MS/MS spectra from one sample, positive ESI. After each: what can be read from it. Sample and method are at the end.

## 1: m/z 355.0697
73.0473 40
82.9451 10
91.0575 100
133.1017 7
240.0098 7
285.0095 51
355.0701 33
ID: Likely siloxane background ion. Confidence 0.95. RT = 6.8 min

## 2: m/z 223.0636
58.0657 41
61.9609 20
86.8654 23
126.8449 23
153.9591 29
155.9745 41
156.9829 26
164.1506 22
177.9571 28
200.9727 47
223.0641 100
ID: Likely inorganic or metal-containing ion. A better scan would help confirm this. Confidence 0.78. RT = 6.8 min

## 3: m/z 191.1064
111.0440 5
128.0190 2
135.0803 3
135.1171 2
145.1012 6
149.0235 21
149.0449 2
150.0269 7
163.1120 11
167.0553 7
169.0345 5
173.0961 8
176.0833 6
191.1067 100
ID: Ion formula probably C12H15O2+. A better scan would help confirm this. Confidence 0.80. RT = 6.8 min.
Assigned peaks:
- 111.0440 = C6H7O2+ loss of C6H8
- 135.0803 = C9H11O+ loss of C3H4O
- 135.1171 = C10H15+ loss of C2O2
- 145.1012 = C11H13+ loss of CH2O2
- 163.1120 = C11H15O+ loss of CO
- 173.0961 = C12H13O+ loss of H2O
- 176.0833 = C11H12O2+•
- 191.1067 = C12H15O2+ (precursor)

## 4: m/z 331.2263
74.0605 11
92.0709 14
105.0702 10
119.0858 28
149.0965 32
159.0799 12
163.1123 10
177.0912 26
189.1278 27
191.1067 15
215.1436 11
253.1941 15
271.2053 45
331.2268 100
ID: C21H31O3+; most likely C21H30O3 as [M+H]+. No structure assigned. Likely class: Prenol lipids. Confidence 0.72. RT = 6.8 min.
Assigned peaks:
- 105.0702 = C8H9+
- 119.0858 = C9H11+
- 149.0965 = C10H13O+
- 159.0799 = C11H11O+
- 163.1123 = C11H15O+
- 177.0912 = C11H13O2+
- 189.1278 = C13H17O+
- 191.1067 = C12H15O2+
- 215.1436 = C15H19O+
- 253.1941 = C19H25+ loss of C2H6O3
- 271.2053 = C19H27O+ loss of C2H4O2
- 331.2268 = C21H31O3+ (precursor)
Ranked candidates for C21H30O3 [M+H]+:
- Totarol-19-Carboxylic Acid, Methyl Ester, COC(=O)C1(C)CCCC2(C)c3ccc(O)c(C(C)C)c3CCC12: 0.08
- COC(=O)C1(C)CCCC2(C)c3cc(O)cc(C(C)C)c3CCC12: 0.06
- C=C1C(=O)C23CCC1CC2C1(C)CCCC(C)(C(=O)OC)C1CC3: 0.06
- Methyl 15-hydroxydehydroabietate, COC(=O)C1(C)CCCC2(C)c3ccc(C(C)(C)O)cc3CCC12: 0.04
- not listed: 0.76

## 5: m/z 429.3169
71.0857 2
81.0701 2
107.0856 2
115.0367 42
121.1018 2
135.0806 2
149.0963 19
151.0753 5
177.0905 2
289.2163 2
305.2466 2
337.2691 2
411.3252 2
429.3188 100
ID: Ion formula probably C22H46NaO6+. A better scan would help confirm this. Confidence 0.89. RT = 6.8 min.
Assigned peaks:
- 71.0857 = C5H11+
- 81.0701 = C6H9+
- 107.0856 = C8H11+
- 115.0367 = C3H8NaO3+
- 121.1018 = C9H13+
- 135.0806 = C9H11O+
- 149.0963 = C10H13O+
- 151.0753 = C9H11O2+
- 305.2466 = C20H33O2+
- 429.3188 = C22H46NaO6+ (precursor)

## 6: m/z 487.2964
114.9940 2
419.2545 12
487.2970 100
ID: Ion formula probably C26H44N2NaO3S+. Another ion of the same compound would help confirm this. RT = 6.9 min

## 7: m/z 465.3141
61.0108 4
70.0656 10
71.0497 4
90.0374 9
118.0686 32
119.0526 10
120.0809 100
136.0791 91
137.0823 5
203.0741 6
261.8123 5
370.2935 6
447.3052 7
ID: C26H45N2O3S+; most likely C26H44N2O3S as [M+H]+. No structure assigned. Likely class: Carboxylic acids and derivatives. Confidence 0.80. RT = 6.9 min.
Assigned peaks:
- 70.0656 = C4H8N+
- 71.0497 = C4H7O+
- 90.0374 = C3H8NS+
- 118.0686 = C5H12NS+
- 119.0526 = C5H11OS+
- 120.0809 = C8H10N+
- 136.0791 = C5H14NOS+
- 203.0741 = C9H15O3S+
- 447.3052 = C26H43N2O2S+ loss of H2O
Ranked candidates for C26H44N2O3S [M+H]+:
- CCCCCCCCCCCC(=O)NC(Cc1ccccc1)C(=O)NC(CO)CCSC (in silico): 0.17
- not listed: 0.83

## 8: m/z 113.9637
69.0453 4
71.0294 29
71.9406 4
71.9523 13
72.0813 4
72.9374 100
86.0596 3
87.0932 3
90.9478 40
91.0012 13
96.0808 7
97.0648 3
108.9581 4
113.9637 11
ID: Reads as iron adduct ion (FeC2H4NO+). Confidence 0.97. RT = 6.9 min

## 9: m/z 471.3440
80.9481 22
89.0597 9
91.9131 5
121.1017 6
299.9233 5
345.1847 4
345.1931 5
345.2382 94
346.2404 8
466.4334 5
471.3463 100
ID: Ion formula probably C28H48NaO4+. RT = 7.0 min

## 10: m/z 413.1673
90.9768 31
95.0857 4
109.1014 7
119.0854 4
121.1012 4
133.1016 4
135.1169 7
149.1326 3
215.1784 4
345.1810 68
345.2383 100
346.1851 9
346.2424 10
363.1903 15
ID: By mass alone: 135.1169 C10H15+, 109.1014 C8H13+. Formula: undetermined. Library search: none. RT = 7.0 min

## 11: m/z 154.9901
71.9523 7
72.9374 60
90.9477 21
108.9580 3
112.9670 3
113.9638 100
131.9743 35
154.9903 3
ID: Likely inorganic or metal-containing ion. Confidence 0.80. RT = 7.0 min

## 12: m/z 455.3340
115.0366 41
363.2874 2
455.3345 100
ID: C24H48NaO6+; most likely C24H48O6 as [M+Na]+. No structure assigned. Confidence 1.00. RT = 7.0 min.
Assigned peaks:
- 115.0366 = C3H8NaO3+
- 363.2874 = C21H40NaO3+ loss of C3H8O3
- 455.3345 = C24H48NaO6+ (precursor)

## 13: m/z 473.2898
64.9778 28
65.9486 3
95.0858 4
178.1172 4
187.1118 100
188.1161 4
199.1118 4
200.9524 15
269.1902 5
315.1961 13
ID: Tentative formulas, best first: C28H41O6+ (57% of fragment height). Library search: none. RT = 7.0 min

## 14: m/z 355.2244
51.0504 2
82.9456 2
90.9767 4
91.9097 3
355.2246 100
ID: Ion formula probably C21H32NaO3+. RT = 7.0 min

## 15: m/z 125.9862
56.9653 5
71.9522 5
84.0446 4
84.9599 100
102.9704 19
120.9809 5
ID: Reads as calcium adduct ion (CaC3H4NO2+). Confidence 0.65. RT = 7.1 min

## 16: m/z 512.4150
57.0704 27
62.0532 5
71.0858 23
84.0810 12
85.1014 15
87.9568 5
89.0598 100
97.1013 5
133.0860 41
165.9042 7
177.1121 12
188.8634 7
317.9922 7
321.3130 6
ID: Tentatively Dodecylheptaglycol, CCCCCCCCCCCCOCCOCCOCCOCCOCCOCCOCCO or a related isomer (C26H54O8, [M+NH4]+). Likely class: Organooxygen compounds. Confidence 0.51. RT = 7.1 min.
Assigned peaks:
- 57.0704 = C4H9+
- 71.0858 = C5H11+
- 85.1014 = C6H13+
- 89.0598 = C4H9O2+
- 97.1013 = C7H13+
- 133.0860 = C6H13O3+
- 177.1121 = C8H17O4+
Ranked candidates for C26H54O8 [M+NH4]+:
- Dodecylheptaglycol, CCCCCCCCCCCCOCCOCCOCCOCCOCCOCCOCCO: 0.51
- not listed: 0.49

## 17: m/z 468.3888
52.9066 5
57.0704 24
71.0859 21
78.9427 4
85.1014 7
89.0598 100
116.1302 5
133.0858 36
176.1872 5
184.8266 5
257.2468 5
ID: Tentatively Hexaethylene glycol monododecyl ether, CCCCCCCCCCCCOCCOCCOCCOCCOCCOCCO or a related isomer (C24H50O7, [M+NH4]+). Likely class: Organooxygen compounds. Confidence 0.59. RT = 7.1 min.
Assigned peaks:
- 57.0704 = C4H9+
- 71.0859 = C5H11+
- 85.1014 = C6H13+
- 257.2468 = C16H33O2+
Ranked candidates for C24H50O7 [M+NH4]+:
- Hexaethylene glycol monododecyl ether, CCCCCCCCCCCCOCCOCCOCCOCCOCCOCCO: 0.59
- not listed: 0.41

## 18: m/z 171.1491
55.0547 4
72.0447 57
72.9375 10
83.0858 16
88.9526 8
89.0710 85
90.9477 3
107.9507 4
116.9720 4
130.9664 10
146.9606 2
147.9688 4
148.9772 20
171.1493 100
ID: Tentatively 3-Cyclohexyl-1,1-dimethylurea, CN(C)C(=O)NC1CCCCC1 (C9H18N2O, [M+H]+). Confidence 0.58. RT = 7.1 min.
Assigned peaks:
- 55.0547 = C4H7+
- 72.0447 = C3H6NO+ loss of C6H13N
- 83.0858 = C6H11+ loss of C3H8N2O
- 89.0710 = C3H9N2O+ loss of C6H10
- 171.1493 = C9H19N2O+ (precursor)
Ranked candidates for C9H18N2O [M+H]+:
- 3-Cyclohexyl-1,1-dimethylurea, CN(C)C(=O)NC1CCCCC1: 0.58
- not listed: 0.42

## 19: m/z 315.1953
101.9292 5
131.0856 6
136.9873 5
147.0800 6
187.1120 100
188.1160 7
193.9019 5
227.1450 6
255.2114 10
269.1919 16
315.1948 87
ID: [M+H]+ of C20H26O3; probably CC(C)c1ccc2c(c1)C(=O)CC1C(C)(C(=O)O)CCCC21C or a near isomer. Likely class: Prenol lipids. Confidence 0.90. RT = 7.2 min.
Assigned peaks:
- 131.0856 = C10H11+
- 147.0800 = C10H11O+
- 187.1120 = C13H15O+
- 315.1948 = C20H27O3+ (precursor)
Ranked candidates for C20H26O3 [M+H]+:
- CC(C)c1ccc2c(c1)C(=O)CC1C(C)(C(=O)O)CCCC21C: 0.37
- CC(C)c1ccc2c(c1)C(=O)CC1C(C)(C)CCCC21C(=O)O: 0.06
- CC(C)c1ccc2c(c1)C(=O)CC1C(C)(OC=O)CCCC21C: 0.05
- CC(C)c1ccc2c(c1)CC(=O)C1C(C)(C(=O)O)CCCC21C: 0.04
- CC(C)c1ccc2c(c1)C(=O)CC1(C)C(C(=O)O)CCCC21C: 0.04
- not listed: 0.44

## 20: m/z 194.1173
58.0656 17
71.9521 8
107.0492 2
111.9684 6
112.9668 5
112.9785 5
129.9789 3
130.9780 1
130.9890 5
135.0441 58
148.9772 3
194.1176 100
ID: C11H16NO2+; most likely C11H16NO2 as [M]+. No structure assigned. Confidence 0.81. RT = 7.2 min.
Assigned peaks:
- 58.0656 = C3H8N+
- 107.0492 = C7H7O+ loss of C4H9NO
- 135.0441 = C8H7O2+ loss of C3H9N
- 194.1176 = C11H16NO2+ (precursor)
Ranked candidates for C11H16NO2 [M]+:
- (4-carboxyphenyl)methyl-trimethylazanium, C[N+](C)(C)Cc1ccc(C(=O)O)cc1: 0.48
- (3-carboxyphenyl)methyl-trimethylazanium, C[N+](C)(C)Cc1cccc(C(=O)O)c1: 0.03
- not listed: 0.49

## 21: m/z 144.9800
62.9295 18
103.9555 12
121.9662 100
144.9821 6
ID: Likely inorganic or metal-containing ion. A better scan would help confirm this. Confidence 0.78. RT = 7.2 min

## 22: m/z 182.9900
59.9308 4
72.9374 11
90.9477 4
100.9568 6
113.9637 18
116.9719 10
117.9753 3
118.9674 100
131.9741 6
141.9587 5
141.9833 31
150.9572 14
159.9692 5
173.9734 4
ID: Likely inorganic or metal-containing ion. Confidence 0.80. RT = 7.2 min

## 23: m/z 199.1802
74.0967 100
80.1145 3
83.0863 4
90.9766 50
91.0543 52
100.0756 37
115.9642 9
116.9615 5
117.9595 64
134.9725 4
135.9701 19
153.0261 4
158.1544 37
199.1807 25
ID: Ion formula probably C11H23N2O+. Likely class: Organic carbonic acids and derivatives. Confidence 0.61. RT = 7.2 min.
Assigned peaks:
- 74.0967 = C4H12N+
- 83.0863 = C6H11+
- 91.0543 = C7H7+
- 100.0756 = C5H10NO+ loss of C6H13N
- 158.1544 = C9H20NO+ loss of C2H3N
- 199.1807 = C11H23N2O+ (precursor)

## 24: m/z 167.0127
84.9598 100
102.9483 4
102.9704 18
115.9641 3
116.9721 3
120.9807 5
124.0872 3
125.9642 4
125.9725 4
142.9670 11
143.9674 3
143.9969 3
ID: Likely inorganic or metal-containing ion. Confidence 0.80. RT = 7.3 min

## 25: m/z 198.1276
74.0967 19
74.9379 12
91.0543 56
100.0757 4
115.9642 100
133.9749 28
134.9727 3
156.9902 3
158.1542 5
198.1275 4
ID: Composition C14H16N+; not identified further. Some main peaks are unassigned, so the spectrum may be mixed. RT = 7.3 min

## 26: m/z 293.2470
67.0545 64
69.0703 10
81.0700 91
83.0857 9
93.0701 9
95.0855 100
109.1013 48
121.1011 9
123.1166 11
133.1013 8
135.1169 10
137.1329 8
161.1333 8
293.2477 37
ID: Tentatively the lipid FA 18:3 methyl ester (C19H32O2, [M+H]+). Confidence 0.58. RT = 7.3 min.
Assigned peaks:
- 67.0545 = C5H7+
- 69.0703 = C5H9+
- 81.0700 = C6H9+
- 83.0857 = C6H11+
- 93.0701 = C7H9+
- 95.0855 = C7H11+
- 109.1013 = C8H13+
- 121.1011 = C9H13+
- 123.1166 = C9H15+
- 133.1013 = C10H13+
- 135.1169 = C10H15+
- 137.1329 = C10H17+
- 161.1333 = C12H17+
- 293.2477 = C19H33O2+ (precursor)

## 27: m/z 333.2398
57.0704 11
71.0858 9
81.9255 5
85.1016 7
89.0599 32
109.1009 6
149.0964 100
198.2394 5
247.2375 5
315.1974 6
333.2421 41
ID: Ion formula probably C19H34NaO3+. Another ion of the same compound would help confirm this. Confidence 0.75. RT = 7.3 min.
Assigned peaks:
- 57.0704 = C4H9+
- 71.0858 = C5H11+
- 85.1016 = C6H13+
- 109.1009 = C8H13+
- 149.0964 = C10H13O+
- 333.2421 = C19H34NaO3+ (precursor)

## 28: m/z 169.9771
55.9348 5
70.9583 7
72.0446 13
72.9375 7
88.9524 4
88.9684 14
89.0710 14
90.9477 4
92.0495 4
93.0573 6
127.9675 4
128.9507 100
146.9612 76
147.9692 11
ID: Likely inorganic or metal-containing ion. Confidence 0.80. RT = 7.3 min

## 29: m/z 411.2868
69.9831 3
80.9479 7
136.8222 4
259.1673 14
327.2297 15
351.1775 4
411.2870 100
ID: Ion formula probably C25H40NaO3+. A better scan would help confirm this. Confidence 0.79. RT = 7.4 min.
Assigned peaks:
- 259.1673 = C15H24NaO2+
- 327.2297 = C20H32NaO2+ loss of C5H8O
- 411.2870 = C25H40NaO3+ (precursor)

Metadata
Species: Rattus norvegicus
Mass spectrometer: Q Exactive
Preparation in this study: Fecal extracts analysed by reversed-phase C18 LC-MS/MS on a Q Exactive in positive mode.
This injection: material: feces; treatment: prebiotic diet; setting: normal light-dark cycle
Title: ONR Primary - Rat - fecal
Keywords: ONR, Stool, metabolomics, sleep, GNPS
Accession: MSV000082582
